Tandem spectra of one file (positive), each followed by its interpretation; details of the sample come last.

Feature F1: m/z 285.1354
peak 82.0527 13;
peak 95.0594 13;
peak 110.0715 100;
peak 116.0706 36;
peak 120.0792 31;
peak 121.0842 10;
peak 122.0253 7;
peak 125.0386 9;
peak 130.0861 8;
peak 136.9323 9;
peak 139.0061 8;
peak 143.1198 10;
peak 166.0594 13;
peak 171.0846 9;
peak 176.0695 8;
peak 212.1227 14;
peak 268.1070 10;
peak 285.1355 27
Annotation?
Ion C15H17N4O2+, likely [M+H]+ of C15H16N4O2; structure open. A better scan would help confirm this. RT = 2.1 min.
Chance of each structure for C15H16N4O2 [M+H]+: CYCLO(-HIS-PHE), O=C1NC(Cc2cnc[nH]2)C(=O)NC1Cc1ccccc1, p=0.28 | other, p=0.72

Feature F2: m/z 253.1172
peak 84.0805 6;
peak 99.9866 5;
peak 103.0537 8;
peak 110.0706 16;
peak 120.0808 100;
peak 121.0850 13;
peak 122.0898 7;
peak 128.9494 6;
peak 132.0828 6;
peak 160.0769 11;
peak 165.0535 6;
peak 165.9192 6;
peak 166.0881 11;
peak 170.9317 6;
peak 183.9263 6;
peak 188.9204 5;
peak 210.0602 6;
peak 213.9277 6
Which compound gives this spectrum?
Ion C12H17N2O4+, likely [M+H]+ of C12H16N2O4; structure open. A better scan would help confirm this. RT = 1.8 min.
Chance of each structure for C12H16N2O4 [M+H]+: H-Phe-Ser-OH, NC(Cc1ccccc1)C(=O)NC(CO)C(=O)O, p=0.06 | Ser-phe, NC(CO)C(=O)NC(Cc1ccccc1)C(=O)O, p=0.04 | other, p=0.90

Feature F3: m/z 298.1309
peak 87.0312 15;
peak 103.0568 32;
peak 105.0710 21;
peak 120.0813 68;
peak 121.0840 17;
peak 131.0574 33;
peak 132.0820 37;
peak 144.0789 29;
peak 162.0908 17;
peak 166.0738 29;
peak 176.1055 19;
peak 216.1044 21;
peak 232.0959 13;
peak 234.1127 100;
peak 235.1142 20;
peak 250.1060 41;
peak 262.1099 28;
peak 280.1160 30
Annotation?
Losses from the precursor: 2 H2O to 262.1099. By mass alone: 120.0813 C8H10N+. Possible markers: 120.0813 (phenylalanine immonium). RT = 1.4 min

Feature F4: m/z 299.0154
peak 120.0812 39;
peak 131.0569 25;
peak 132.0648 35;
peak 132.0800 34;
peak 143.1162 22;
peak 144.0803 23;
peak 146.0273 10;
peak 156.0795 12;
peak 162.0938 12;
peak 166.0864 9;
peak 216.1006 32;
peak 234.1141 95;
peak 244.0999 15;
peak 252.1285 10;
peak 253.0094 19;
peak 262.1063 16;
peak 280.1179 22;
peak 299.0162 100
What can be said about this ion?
Losses from the precursor: CH2O2 to 253.0094. By mass alone: 132.0648 C5H10NO3+. RT = 1.6 min

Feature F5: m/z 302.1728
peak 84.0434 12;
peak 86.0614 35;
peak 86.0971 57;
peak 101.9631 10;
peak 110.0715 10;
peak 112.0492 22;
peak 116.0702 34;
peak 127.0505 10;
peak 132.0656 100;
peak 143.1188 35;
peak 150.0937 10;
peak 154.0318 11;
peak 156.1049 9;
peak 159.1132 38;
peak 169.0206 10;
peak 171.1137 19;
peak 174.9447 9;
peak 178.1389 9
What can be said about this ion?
Ion formula probably C13H24N3O5+. A better scan would help confirm this. RT = 1.5 min.
Chance of each structure for C13H23N3O5 [M+H]+: CC(C)CC(NC(=O)CN)C(=O)N1CC(O)CC1C(=O)O, p=0.13 | other, p=0.87

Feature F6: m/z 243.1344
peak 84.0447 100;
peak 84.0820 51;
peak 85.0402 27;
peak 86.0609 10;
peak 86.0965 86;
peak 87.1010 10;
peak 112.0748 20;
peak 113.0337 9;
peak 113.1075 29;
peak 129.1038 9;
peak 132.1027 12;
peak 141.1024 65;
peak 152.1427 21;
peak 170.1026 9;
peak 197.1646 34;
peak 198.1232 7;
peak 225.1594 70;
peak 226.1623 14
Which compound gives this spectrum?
Ion C11H19N2O4+, likely [M+H]+ of C11H18N2O4; structure open. RT = 1.5 min

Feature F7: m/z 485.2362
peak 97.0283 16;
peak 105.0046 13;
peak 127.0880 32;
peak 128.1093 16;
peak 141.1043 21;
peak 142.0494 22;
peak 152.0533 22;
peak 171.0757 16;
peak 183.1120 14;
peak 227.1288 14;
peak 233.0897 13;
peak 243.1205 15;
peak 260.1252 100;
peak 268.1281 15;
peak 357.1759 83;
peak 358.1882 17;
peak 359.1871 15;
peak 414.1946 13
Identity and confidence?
Ion formula probably C20H33N6O8+. A better scan would help confirm this. RT = 1.3 min

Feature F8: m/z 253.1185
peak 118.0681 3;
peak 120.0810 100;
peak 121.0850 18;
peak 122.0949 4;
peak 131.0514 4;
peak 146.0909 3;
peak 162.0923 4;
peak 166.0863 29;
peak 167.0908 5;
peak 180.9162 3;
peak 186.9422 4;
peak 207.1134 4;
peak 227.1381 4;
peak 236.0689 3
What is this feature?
Fragments: 207.1134 C11H15N2O2+, 166.0863 C9H12NO2+, 120.0810 C8H10N+. Tentatively Ser-phe, NC(CO)C(=O)NC(Cc1ccccc1)C(=O)O or a related isomer (C12H16N2O4, [M+H]+). Likely class: Carboxylic acids and derivatives. RT = 1.8 min.
Chance of each structure for C12H16N2O4 [M+H]+: Ser-phe, NC(CO)C(=O)NC(Cc1ccccc1)C(=O)O, p=0.64 | other, p=0.36

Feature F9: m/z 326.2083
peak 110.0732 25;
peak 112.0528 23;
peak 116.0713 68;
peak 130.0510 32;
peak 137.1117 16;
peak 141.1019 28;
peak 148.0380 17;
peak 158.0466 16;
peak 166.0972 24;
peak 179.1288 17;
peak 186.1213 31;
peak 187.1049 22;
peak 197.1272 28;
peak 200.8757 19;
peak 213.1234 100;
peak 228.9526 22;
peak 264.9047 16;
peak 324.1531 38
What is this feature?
Ion formula C16H28N3O4+; adduct and structure open. A better scan would help confirm this. RT = 1.9 min

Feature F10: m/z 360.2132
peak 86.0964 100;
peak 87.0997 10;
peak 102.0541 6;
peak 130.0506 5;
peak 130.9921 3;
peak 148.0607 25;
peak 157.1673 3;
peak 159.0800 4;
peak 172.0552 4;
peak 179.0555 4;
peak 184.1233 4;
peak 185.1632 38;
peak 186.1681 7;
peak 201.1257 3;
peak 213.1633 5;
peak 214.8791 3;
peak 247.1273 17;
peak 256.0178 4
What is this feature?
Ion C16H30N3O6+, likely [M+H]+ of C16H29N3O6; structure open. A better scan would help confirm this. RT = 1.7 min.
Chance of each structure for C16H29N3O6 [M+H]+: Leu-Val-Glu, CC(C)CC(N)C(=O)NC(C(=O)NC(CCC(=O)O)C(=O)O)C(C)C, p=0.33 | Ile-Val-Glu, CCC(C)C(N)C(=O)NC(C(=O)NC(CCC(=O)O)C(=O)O)C(C)C, p=0.15 | Val-Ile-Glu, CCC(C)C(NC(=O)C(N)C(C)C)C(=O)NC(CCC(=O)O)C(=O)O, p=0.08 | Val-Leu-Glu, CC(C)CC(NC(=O)C(N)C(C)C)C(=O)NC(CCC(=O)O)C(=O)O, p=0.03 | other, p=0.41

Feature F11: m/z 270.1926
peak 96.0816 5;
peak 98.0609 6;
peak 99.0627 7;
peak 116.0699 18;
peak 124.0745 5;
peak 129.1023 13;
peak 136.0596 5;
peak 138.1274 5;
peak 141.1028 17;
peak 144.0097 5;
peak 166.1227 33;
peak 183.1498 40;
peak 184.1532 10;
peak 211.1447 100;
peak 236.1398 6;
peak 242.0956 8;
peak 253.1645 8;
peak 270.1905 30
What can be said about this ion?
Fragments: 211.1447 C11H19N2O2+, 183.1498 C10H19N2O+, 166.1227 C10H16NO+, 116.0699 C5H10NO2+. Ion C12H24N5O2+, likely [M+H]+ of C12H23N5O2; structure open. Likely class: Carboxylic acids and derivatives. RT = 1.8 min.
Chance of each structure for C12H23N5O2 [M+H]+: cyclo(L-Leu-Arg), CC(C)CC1NC(=O)C(CCCNC(=N)N)NC1=O, p=0.39 | CCC(C)C1NC(=O)C(CCCNC(=N)N)NC1=O (in silico), p=0.06 | other, p=0.55

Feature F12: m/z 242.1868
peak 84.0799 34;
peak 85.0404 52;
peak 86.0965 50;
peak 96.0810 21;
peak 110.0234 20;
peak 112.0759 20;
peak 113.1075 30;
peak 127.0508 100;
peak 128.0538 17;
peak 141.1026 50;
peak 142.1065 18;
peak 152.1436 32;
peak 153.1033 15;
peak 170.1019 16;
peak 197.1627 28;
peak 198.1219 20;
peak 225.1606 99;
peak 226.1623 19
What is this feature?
Losses from the precursor: NH3 to 225.1606. Ion formula probably C12H24N3O2+. A better scan would help confirm this. RT = 1.4 min.
Chance of each structure: H-Lys-Leu-OH, CC(C)CC(NC(=O)C(N)CCCCN)C(=O)O as [M+H-H2O]+, p=0.28 | 3-(4-aminobutyl)-6-(2-methylpropyl)piperazine-2,5-dione, CC(C)CC1NC(=O)C(CCCCN)NC1=O as [M+H]+, p=0.05 | other, p=0.67

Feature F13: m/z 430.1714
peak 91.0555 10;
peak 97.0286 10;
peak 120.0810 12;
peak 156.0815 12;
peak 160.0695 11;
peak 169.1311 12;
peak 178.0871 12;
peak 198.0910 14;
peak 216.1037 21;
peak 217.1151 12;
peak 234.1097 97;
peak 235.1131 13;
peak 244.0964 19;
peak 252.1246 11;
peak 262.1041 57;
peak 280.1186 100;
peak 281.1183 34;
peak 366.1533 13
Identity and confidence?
Fragments: 366.1533 C18H24NO7+, 281.1183 C18H17O3+, 280.1186 C14H18NO5+, 198.0910 C13H12NO+, 178.0871 C10H12NO2+, 120.0810 C8H10N+. Ion C19H28NO10+, likely [M+H]+ of C19H27NO10; structure open. RT = 1.7 min

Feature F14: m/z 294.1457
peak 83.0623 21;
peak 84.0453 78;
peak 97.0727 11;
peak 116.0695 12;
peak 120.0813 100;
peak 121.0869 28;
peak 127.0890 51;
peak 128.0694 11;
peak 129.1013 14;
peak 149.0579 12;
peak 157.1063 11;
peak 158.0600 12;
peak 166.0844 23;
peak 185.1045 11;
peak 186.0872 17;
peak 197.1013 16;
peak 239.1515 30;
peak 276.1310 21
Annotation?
Fragments: 186.0872 C7H12N3O3+, 158.0600 C10H8NO+, 120.0813 C8H10N+, 84.0453 C4H6NO+. Ion C14H20N3O4+, likely [M+H]+ of C14H19N3O4; structure open. RT = 2.0 min

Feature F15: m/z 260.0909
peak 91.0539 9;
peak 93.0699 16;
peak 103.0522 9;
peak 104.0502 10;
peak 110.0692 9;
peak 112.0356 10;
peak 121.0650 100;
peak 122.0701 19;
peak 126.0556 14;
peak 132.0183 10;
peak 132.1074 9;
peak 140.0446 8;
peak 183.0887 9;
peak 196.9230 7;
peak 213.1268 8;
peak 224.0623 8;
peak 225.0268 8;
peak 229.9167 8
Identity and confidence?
Peaks explained: 126.0556 C6H8NO2+, 121.0650 C8H9O+, 93.0699 C7H9+. Ion formula probably C14H14NO4+. RT = 2.0 min

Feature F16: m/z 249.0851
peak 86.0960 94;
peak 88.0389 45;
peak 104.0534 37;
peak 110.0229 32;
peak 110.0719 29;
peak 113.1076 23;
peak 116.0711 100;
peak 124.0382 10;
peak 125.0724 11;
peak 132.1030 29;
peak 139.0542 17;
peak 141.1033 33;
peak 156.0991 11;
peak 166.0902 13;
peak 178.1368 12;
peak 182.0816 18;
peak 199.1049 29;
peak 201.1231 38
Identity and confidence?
Ion formula probably C10H14N2NaO4+. A better scan would help confirm this. RT = 1.5 min.
Chance of each structure for C10H14N2O4 [M+Na]+: Carbidopa, CC(Cc1ccc(O)c(O)c1)(NN)C(=O)O, p=0.24 | Porphobilinogen, NCc1[nH]cc(CCC(=O)O)c1CC(=O)O, p=0.07 | other, p=0.69

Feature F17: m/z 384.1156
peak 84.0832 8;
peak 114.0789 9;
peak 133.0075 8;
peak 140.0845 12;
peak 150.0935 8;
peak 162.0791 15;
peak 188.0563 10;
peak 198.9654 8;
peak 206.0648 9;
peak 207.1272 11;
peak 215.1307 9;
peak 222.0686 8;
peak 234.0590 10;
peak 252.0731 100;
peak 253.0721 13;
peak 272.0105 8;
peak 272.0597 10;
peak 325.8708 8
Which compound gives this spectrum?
Losses from the precursor: C5H8O4 to 252.0731. [M+H]+ of C14H17N5O8; best candidate, uncertain: S-N6-succinyladenosine, O=C(O)CC(Nc1ncnc2c1ncn2C1OC(CO)C(O)C1O)C(=O)O. RT = 2.0 min.
Chance of each structure for C14H17N5O8 [M+H]+: S-N6-succinyladenosine, O=C(O)CC(Nc1ncnc2c1ncn2C1OC(CO)C(O)C1O)C(=O)O, p=0.51 | other, p=0.49

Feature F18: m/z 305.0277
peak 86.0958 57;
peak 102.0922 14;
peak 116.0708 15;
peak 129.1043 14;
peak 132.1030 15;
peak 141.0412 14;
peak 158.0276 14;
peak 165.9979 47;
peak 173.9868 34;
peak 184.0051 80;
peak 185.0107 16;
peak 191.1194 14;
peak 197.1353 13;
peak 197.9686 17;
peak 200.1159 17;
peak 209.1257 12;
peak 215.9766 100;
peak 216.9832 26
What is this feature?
Ion formula probably C10H13N2O5S2+. A better scan would help confirm this. RT = 2.0 min

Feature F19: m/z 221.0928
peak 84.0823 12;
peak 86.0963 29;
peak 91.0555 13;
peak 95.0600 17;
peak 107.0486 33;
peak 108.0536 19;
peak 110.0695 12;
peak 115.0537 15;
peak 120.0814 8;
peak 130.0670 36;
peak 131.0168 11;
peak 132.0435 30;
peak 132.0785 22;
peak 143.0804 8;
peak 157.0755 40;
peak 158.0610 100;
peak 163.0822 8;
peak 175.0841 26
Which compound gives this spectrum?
Assigned ions: 158.0610 C10H8NO+, 157.0755 C10H9N2+, 107.0486 C7H7O+, 95.0600 C5H7N2+. [M+H]+ of C11H12N2O3; best candidate, uncertain: Oxindolylalanine, NC(CC1C(=O)Nc2ccccc21)C(=O)O. RT = 1.3 min.
Chance of each structure for C11H12N2O3 [M+H]+: Oxindolylalanine, NC(CC1C(=O)Nc2ccccc21)C(=O)O, p=0.52 | other, p=0.48

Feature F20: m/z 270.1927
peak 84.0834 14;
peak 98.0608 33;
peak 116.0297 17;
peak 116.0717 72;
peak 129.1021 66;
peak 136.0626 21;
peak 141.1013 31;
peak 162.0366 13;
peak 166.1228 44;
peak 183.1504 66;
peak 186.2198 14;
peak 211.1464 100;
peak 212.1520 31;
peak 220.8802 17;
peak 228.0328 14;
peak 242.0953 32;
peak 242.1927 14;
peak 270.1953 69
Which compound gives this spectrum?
Unassigned. RT = 1.8 min

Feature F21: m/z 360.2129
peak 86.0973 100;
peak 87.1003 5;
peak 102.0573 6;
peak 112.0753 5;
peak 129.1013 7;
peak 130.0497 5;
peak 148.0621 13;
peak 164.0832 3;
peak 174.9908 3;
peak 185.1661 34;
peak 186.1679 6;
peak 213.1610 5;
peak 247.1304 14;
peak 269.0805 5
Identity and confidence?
Assigned ions: 185.1661 C10H21N2O+, 86.0973 C5H12N+. Tentatively Ile-Val-Glu, CCC(C)C(N)C(=O)NC(C(=O)NC(CCC(=O)O)C(=O)O)C(C)C or a related isomer (C16H29N3O6, [M+H]+). RT = 1.7 min.
Chance of each structure for C16H29N3O6 [M+H]+: Leu-Val-Glu, CC(C)CC(N)C(=O)NC(C(=O)NC(CCC(=O)O)C(=O)O)C(C)C, p=0.18 | Ile-Val-Glu, CCC(C)C(N)C(=O)NC(C(=O)NC(CCC(=O)O)C(=O)O)C(C)C, p=0.09 | Val-Leu-Glu, CC(C)CC(NC(=O)C(N)C(C)C)C(=O)NC(CCC(=O)O)C(=O)O, p=0.04 | other, p=0.69

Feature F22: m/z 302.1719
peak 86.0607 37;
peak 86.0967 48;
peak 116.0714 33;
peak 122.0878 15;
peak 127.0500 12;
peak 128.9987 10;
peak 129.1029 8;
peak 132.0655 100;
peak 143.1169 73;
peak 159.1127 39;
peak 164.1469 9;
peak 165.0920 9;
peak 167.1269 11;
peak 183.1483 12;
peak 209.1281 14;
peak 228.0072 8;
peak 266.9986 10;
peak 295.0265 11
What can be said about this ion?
Assigned ions: 159.1127 C7H15N2O2+, 132.0655 C5H10NO3+, 86.0967 C5H12N+. Ion formula probably C13H24N3O5+. RT = 1.6 min.
Chance of each structure for C13H23N3O5 [M+H]+: CC(C)CC(NC(=O)CN)C(=O)N1CC(O)CC1C(=O)O, p=0.14 | other, p=0.86

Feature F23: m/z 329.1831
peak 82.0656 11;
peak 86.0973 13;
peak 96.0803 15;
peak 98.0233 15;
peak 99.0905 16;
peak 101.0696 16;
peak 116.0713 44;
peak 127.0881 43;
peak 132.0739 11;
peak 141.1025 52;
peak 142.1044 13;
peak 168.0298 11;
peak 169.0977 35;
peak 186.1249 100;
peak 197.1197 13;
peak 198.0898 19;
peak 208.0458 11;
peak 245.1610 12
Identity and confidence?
Ion formula probably C14H25N4O5+. A better scan would help confirm this. RT = 1.5 min.
Chance of each structure for C14H24N4O5 [M+H]+: Asn-Val-Pro, CC(C)C(NC(=O)C(N)CC(N)=O)C(=O)N1CCCC1C(=O)O, p=0.26 | other, p=0.74

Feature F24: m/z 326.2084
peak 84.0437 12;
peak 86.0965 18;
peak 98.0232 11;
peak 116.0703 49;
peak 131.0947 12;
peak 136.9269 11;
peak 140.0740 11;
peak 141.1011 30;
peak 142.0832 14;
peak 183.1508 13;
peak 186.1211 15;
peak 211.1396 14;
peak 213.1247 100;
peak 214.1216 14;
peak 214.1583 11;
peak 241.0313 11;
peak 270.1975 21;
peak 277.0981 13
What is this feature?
Fragments: 213.1247 C10H17N2O3+, 116.0703 C5H10NO2+. Ion formula probably C16H28N3O4+. RT = 2.0 min.
Chance of each structure for C16H27N3O4 [M+H]+: Ile-Pro-Pro, CCC(C)C(N)C(=O)N1CCCC1C(=O)N1CCCC1C(=O)O, p=0.35 | Leu-Pro-Pro, CC(C)CC(N)C(=O)N1CCCC1C(=O)N1CCCC1C(=O)O, p=0.12 | other, p=0.53

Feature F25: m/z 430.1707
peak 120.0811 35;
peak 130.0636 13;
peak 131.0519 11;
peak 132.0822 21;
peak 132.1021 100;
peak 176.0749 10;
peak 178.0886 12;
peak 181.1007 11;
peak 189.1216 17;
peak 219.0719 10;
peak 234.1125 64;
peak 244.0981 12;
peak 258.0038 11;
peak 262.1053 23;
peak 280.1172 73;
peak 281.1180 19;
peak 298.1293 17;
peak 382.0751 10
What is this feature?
Losses from the precursor: C5H8O4 to 298.1293. Ion C19H28NO10+, likely [M+H]+ of C19H27NO10; structure open. A better scan would help confirm this. RT = 1.4 min

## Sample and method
Organism or sample type: Treponema denticola
Acquired on: maXis
Time: 72 h anaerobic incubation
Method: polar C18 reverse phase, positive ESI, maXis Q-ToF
Medium: fecal culture medium with bile salts
Strain: Treponema denticola ASLM
Material: bacterial culture
Extract: methanol
Dataset: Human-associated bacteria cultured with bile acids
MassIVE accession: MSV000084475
